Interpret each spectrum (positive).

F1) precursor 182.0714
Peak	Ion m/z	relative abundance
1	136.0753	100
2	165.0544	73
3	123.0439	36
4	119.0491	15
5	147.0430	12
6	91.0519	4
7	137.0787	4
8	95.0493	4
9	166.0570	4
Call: No annotation. It comes off at 0.5 min.

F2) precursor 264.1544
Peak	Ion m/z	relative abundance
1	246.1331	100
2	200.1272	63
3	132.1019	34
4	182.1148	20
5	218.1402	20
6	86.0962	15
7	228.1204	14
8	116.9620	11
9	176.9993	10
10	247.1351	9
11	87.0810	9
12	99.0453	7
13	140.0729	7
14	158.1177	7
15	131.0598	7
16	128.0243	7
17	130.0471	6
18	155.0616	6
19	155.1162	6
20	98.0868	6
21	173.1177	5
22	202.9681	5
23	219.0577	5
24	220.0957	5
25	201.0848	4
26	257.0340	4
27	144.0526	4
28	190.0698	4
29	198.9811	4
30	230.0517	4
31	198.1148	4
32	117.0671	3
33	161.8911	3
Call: Small ions: 158.1177 C8H16NO2+, 132.1019 C6H14NO2+, 86.0962 C5H12N+. It comes off at 0.6 min.

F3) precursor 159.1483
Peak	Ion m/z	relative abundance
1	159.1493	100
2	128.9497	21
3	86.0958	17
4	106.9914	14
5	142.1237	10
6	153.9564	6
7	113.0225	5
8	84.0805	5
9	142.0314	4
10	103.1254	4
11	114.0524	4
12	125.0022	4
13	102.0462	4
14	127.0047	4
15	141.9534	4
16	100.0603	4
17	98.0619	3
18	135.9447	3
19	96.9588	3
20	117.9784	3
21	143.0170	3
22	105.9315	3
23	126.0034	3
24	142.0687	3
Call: Small ions: 86.0958 C5H12N+, 84.0805 C5H10N+. It comes off at 0.6 min.

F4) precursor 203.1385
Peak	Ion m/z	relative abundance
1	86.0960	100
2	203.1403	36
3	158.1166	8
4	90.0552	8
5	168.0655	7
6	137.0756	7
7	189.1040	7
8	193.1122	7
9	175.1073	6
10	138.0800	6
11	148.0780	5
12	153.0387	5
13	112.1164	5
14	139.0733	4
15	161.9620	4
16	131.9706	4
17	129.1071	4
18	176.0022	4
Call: Likely formula C9H18N2O3 ([M+H]+, ion C9H19N2O3+). Class: Carboxylic acids and derivatives. This scan alone may not settle the call. It comes off at 0.7 min.
Peak formulas, by exact mass: 86.0960 C5H12N+; 90.0552 C3H8NO2+; 158.1166 C8H16NO2+; 175.1073 C7H15N2O3+; 203.1403 precursor

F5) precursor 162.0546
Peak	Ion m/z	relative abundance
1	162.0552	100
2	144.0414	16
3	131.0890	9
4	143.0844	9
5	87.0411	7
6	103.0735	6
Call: Ion formula probably C9H8NO2+. Possibly formed in the source. It comes off at 1.7 min.

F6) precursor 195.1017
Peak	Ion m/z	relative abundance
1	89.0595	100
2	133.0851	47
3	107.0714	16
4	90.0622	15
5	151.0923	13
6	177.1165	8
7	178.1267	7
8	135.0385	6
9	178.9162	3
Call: Likely formula C11H14O3 ([M+H]+, ion C11H15O3+). It comes off at 1.8 min.

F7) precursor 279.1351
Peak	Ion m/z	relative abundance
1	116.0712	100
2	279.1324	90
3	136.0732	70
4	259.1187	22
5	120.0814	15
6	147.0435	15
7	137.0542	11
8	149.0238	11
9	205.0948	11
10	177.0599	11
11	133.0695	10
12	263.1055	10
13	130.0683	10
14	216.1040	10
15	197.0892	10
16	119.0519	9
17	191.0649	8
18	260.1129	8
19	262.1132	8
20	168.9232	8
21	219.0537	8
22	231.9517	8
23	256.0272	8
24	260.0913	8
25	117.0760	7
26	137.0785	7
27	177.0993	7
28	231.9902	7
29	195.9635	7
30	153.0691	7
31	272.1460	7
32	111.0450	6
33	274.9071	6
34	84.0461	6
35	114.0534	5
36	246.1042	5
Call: Likely formula C14H18N2O4 ([M+H]+, ion C14H19N2O4+). This scan alone may not settle the call. It comes off at 2.1 min.
Ranked candidates for C14H18N2O4 [M+H]+: tyrosyl-proline, NC(Cc1ccc(O)cc1)C(=O)N1CCCC1C(=O)O (0.27); not listed (0.73)
Peak formulas, by exact mass: 116.0712 C5H10NO2+; 120.0814 C8H10N+; 147.0435 C9H7O2+; 149.0238 C8H5O3+; 153.0691 C12H9+; 279.1324 precursor

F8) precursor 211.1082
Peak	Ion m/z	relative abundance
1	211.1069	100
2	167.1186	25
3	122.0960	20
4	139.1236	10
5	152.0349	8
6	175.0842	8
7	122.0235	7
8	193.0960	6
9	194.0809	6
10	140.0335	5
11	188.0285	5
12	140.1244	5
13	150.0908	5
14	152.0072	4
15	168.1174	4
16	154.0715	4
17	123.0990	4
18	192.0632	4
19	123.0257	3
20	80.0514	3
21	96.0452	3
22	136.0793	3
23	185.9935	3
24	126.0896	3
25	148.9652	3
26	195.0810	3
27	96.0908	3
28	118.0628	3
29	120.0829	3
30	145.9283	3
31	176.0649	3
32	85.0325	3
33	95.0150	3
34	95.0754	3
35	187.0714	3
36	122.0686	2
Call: Ion formula probably C10H15N2O3+. It comes off at 2.3 min.
Peak formulas, by exact mass: 96.0452 C5H6NO+; 122.0235 C6H4NO2+; 122.0960 C8H12N+; 139.1236 C8H15N2+; 140.0335 C6H6NO3+; 150.0908 C9H12NO+; 152.0349 C7H6NO3+; 167.1186 C9H15N2O+; 193.0960 C10H13N2O2+; 194.0809 C10H12NO3+; 211.1069 precursor

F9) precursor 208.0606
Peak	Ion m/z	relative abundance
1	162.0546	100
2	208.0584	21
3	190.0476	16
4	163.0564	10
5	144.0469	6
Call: Likely formula C10H9NO4 ([M+H]+, ion C10H10NO4+). This scan alone may not settle the call. It comes off at 2.3 min.
Ranked candidates for C10H9NO4 [M+H]+: 2-(6-hydroxy-2-oxo-1,3-dihydroindol-3-yl)acetic acid, O=C(O)CC1C(=O)Nc2cc(O)ccc21 (0.15); 2-(5-hydroxy-2-oxo-1,3-dihydroindol-3-yl)acetic acid, O=C(O)CC1C(=O)Nc2ccc(O)cc21 (in silico) (0.06); not listed (0.79)
Peak formulas, by exact mass: 162.0546 C9H8NO2+; 208.0584 precursor

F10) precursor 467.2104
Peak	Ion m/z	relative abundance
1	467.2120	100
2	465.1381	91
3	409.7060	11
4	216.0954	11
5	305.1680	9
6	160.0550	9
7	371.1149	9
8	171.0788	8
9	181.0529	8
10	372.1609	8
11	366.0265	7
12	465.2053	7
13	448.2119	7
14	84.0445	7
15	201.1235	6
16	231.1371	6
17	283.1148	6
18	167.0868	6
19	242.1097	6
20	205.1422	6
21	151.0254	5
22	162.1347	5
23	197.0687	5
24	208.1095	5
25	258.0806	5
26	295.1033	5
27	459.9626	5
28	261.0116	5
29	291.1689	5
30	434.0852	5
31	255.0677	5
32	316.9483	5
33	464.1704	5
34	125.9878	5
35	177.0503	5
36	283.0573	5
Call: Ion formula probably C18H36NaO12+. This scan alone may not settle the call. It comes off at 2.3 min.

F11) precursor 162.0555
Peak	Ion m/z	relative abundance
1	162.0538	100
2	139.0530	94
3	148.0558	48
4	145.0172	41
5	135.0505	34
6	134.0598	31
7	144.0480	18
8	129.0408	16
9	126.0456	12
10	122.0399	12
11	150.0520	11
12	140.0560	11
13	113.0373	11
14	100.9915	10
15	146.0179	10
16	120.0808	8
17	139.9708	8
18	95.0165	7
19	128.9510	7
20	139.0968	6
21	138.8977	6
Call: Ion formula probably C9H8NO2+. Possibly formed in the source. It comes off at 2.4 min.

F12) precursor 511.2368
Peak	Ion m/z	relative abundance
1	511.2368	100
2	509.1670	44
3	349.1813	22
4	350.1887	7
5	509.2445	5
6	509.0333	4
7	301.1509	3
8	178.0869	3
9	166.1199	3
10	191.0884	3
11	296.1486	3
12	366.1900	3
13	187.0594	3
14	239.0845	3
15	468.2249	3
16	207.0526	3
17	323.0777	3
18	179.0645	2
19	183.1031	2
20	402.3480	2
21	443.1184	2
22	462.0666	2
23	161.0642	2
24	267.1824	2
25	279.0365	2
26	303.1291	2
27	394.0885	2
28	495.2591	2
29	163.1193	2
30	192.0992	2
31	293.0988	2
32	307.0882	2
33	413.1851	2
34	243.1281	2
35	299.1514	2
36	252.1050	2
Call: Ion formula probably C20H40NaO13+. Another ion of the same compound would help confirm this. It comes off at 2.4 min.

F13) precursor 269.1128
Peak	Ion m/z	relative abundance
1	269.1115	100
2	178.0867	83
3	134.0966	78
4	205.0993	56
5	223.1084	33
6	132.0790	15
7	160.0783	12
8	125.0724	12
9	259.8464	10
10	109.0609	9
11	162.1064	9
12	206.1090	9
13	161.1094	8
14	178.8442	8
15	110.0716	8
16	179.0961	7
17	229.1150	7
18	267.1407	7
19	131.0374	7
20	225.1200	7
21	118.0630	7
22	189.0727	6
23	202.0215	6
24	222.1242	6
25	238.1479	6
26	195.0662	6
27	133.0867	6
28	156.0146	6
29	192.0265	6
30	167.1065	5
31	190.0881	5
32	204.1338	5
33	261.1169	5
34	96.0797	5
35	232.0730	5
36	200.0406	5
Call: Likely formula C12H16N2O5 ([M+H]+, ion C12H17N2O5+). Class: Carboxylic acids and derivatives. This scan alone may not settle the call. It comes off at 2.5 min.
Ranked candidates for C12H16N2O5 [M+H]+: NC(CCCCn1c(C=O)ccc1C(=O)O)C(=O)O (in silico) (0.15); not listed (0.85)
Peak formulas, by exact mass: 96.0797 C6H10N+; 109.0609 C2H9N2O3+; 133.0867 C6H13O3+; 134.0966 C9H12N+; 167.1065 C10H15O2+; 178.0867 C10H12NO2+; 223.1084 C11H15N2O3+; 269.1115 precursor

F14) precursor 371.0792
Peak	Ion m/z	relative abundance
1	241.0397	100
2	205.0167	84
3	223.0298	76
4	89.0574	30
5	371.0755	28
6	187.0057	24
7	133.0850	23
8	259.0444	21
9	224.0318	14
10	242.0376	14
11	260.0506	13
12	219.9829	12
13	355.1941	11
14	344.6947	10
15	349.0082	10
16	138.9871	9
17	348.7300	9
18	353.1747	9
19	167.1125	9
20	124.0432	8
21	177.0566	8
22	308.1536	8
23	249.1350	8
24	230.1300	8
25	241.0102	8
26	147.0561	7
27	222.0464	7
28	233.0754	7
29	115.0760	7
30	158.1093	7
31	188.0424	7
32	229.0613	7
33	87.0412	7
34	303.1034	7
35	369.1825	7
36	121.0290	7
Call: Ion formula probably C19H16ClN2O4+. It comes off at 2.8 min.
Peak formulas, by exact mass: 121.0290 C7H5O2+; 205.0167 C10H6ClN2O+; 223.0298 C15H8Cl+; 229.0613 C12H9N2O3+; 371.0755 precursor

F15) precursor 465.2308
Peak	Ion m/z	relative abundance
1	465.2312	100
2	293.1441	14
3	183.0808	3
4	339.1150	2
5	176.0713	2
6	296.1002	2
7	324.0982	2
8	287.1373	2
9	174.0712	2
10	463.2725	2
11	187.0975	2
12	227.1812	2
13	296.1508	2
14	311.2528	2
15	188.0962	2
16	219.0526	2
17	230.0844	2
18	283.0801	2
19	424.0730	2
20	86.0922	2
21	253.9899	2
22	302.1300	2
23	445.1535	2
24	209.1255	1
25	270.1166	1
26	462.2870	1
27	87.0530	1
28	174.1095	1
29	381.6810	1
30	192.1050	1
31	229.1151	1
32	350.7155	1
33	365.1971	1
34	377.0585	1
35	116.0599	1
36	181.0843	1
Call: Ion formula probably C19H38NaO11+. Another ion of the same compound would help confirm this. It comes off at 3.0 min.

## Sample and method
Sample origin: Homo sapiens
Mass spectrometer: maXis impact HD
Preparation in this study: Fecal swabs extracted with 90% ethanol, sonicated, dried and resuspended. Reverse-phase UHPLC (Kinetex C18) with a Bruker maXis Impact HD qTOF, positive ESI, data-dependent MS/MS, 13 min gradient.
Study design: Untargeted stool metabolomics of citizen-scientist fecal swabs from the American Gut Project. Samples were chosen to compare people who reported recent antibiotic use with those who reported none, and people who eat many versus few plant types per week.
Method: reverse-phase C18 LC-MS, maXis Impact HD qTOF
Extract: 90% ethanol-water
Material: stool (fecal swab)
Data set: American Gut Phase 1 - Metabolomics
